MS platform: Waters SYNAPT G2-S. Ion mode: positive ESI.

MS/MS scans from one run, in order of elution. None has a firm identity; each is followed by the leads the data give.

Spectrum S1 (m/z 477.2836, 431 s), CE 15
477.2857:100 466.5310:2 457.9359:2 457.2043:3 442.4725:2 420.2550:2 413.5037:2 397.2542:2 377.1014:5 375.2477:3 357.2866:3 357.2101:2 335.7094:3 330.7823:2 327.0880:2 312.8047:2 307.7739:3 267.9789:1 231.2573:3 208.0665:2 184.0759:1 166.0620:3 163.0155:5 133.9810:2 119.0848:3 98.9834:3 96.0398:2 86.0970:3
Likely multiply charged ion. This ion alone may not settle the call.

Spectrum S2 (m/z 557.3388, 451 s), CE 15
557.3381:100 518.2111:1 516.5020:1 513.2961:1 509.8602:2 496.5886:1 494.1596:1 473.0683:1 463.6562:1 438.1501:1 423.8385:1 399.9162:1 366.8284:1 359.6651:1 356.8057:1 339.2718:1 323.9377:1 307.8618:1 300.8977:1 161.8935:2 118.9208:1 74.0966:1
Likely multiply charged ion. This ion alone may not settle the call.

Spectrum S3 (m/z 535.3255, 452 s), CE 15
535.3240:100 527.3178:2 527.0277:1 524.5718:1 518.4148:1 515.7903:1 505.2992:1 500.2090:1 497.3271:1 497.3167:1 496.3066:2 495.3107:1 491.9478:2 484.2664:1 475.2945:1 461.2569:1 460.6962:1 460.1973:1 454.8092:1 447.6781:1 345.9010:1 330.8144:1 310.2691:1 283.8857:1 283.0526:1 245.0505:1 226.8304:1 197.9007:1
Likely multiply charged ion. This ion alone may not settle the call.

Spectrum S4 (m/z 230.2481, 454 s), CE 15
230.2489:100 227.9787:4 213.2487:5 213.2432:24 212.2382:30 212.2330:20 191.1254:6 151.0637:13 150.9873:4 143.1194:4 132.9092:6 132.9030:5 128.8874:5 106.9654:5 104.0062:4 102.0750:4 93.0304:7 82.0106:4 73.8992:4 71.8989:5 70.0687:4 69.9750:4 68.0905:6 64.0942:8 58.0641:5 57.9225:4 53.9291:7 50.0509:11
Tentative composition C14H32NO+. This scan alone may not settle the call.

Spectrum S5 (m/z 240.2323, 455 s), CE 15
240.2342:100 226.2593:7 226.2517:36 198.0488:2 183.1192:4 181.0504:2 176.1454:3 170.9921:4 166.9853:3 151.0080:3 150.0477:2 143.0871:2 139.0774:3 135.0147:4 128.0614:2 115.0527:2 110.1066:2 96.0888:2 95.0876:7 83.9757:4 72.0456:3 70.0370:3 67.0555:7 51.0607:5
Ion formula C15H30NO+; adduct and structure open. Possibly formed in the source.

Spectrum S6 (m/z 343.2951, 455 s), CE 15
301.9558:2 292.7432:1 287.0486:1 274.0337:1 265.2736:3 264.2637:1 248.1114:2 242.2413:1 241.2346:27 240.2325:100[C15H30NO+] 224.0052:1 222.1260:1 201.0290:2 184.0683:2 183.1700:2 183.0542:3 181.0166:1 173.0307:3 157.0858:1 151.0819:1 149.1793:2 142.0785:1 131.0893:1 129.0733:2 98.9842:1 97.0126:1 83.0868:1 81.0711:1
Ion formula C19H39N2O3+; adduct and structure open. Likely class: Carboxylic acids and derivatives. This scan alone may not settle the call.

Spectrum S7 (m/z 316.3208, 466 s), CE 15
316.3218:100[precursor] 311.9438:1 298.3117:2[C19H40NO+] 288.8435:2 277.7491:2 276.9913:2 262.1048:1 249.7323:2 248.0004:2 238.7618:2 238.1850:1 225.8389:2 195.2486:2 187.1296:1 183.1270:1 172.9187:1 168.0479:1 145.8323:2 131.8846:4 106.0861:17[C4H12NO2+] 89.0787:2 89.0238:2 88.0755:9[C4H10NO+] 88.0216:2 71.0851:1[C5H11+] 70.0644:2[C4H8N+] 62.0654:1 51.9181:4
Tentative composition C19H42NO2+.
Ranked candidates for C19H38O2 [M+NH4]+: FA 19:0, CCCCCCCCCCCCCCCCCCC(=O)O, p=28% | Methyl stearate, CCCCCCCCCCCCCCCCCC(=O)OC, p=9% | none of these, p=63%

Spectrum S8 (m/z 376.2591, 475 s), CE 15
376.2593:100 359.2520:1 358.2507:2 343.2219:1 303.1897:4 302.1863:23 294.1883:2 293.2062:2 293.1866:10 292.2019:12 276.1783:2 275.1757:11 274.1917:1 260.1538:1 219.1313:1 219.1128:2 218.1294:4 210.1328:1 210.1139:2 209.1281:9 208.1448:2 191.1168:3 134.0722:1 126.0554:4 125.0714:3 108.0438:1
Ion formula C21H34N3O3+; adduct and structure open.

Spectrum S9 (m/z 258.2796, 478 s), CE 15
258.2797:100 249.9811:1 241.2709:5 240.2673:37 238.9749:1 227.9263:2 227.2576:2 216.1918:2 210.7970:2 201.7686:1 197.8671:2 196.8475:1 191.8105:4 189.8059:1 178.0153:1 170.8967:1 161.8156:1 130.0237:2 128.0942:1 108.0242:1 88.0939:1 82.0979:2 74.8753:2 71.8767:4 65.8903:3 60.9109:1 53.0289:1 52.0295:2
Tentative composition C16H36NO+.

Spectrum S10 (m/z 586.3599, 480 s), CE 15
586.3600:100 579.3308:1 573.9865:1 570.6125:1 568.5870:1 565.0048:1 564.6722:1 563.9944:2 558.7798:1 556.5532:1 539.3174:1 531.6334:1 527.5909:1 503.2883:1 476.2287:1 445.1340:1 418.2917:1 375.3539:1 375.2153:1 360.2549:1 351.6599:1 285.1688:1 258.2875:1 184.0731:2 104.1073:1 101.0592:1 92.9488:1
Likely multiply charged ion. This ion alone may not settle the call.

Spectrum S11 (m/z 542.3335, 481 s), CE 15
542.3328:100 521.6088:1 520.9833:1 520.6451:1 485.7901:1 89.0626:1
Likely multiply charged ion. This ion alone may not settle the call. The spectrum may be mixed.

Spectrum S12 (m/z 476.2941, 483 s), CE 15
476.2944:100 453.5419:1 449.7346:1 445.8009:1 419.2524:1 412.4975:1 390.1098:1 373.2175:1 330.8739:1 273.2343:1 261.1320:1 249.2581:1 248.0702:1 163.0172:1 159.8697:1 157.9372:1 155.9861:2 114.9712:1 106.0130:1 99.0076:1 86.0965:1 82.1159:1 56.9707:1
Likely multiply charged ion. This ion alone may not settle the call. The spectrum may be mixed.

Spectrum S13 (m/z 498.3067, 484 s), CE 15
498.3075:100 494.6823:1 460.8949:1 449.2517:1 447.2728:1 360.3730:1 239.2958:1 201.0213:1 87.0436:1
Likely multiply charged ion. This ion alone may not settle the call.

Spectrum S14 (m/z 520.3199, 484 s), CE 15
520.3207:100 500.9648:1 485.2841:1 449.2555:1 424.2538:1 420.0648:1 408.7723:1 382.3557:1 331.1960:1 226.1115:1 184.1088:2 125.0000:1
Likely multiply charged ion. This ion alone may not settle the call. The spectrum may be mixed.

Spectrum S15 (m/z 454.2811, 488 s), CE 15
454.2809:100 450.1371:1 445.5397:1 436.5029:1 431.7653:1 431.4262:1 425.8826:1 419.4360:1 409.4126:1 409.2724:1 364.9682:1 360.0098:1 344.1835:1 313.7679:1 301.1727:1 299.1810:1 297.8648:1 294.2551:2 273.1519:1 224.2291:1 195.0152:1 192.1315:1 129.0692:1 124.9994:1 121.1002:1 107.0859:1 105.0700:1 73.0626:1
Likely multiply charged ion. This ion alone may not settle the call.

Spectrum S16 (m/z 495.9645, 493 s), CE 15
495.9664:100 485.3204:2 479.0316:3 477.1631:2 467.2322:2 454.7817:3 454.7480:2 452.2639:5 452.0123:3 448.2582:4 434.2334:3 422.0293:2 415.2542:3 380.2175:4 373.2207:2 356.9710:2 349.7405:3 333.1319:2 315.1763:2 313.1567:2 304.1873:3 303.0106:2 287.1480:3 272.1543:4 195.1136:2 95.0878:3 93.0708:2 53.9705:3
Likely multiply charged ion. This ion alone may not settle the call. The spectrum may be mixed.

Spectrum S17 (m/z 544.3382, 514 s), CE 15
544.3392:6[precursor] 505.2316:6 487.2207:2 484.2519:3 185.0769:5 184.0737:100[C5H15NO4P+] 166.0645:1 125.0002:10[C2H6O4P+] 98.9839:1 86.0969:11[C5H12N+]
Tentatively the lipid LPC 20:4 (C28H50NO7P, [M+H]+).

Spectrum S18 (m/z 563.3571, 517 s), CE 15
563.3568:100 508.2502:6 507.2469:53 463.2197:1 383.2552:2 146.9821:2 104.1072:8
Likely multiply charged ion. This ion alone may not settle the call.

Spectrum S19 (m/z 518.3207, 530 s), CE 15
518.3235:66[precursor] 502.3342:2 502.3164:2 494.3193:2 461.2564:6 461.2439:2 460.2508:23 459.4728:2 459.2472:100 440.8573:2 359.1992:3 325.0994:2 315.2823:2 314.2766:28 313.2742:75[C19H37O3+] 184.0738:35 183.9962:2 176.0589:2 147.1458:2 146.9818:34[C2H5NaO4P+] 145.1216:2 125.1355:2 124.9997:8 104.1077:8[C5H14NO+] 95.0853:2 89.0631:2 89.0601:2 86.0969:11[C5H12N+]
Ion formula C24H50NNaO7P+; adduct and structure open. Likely class: Glycerophospholipids.
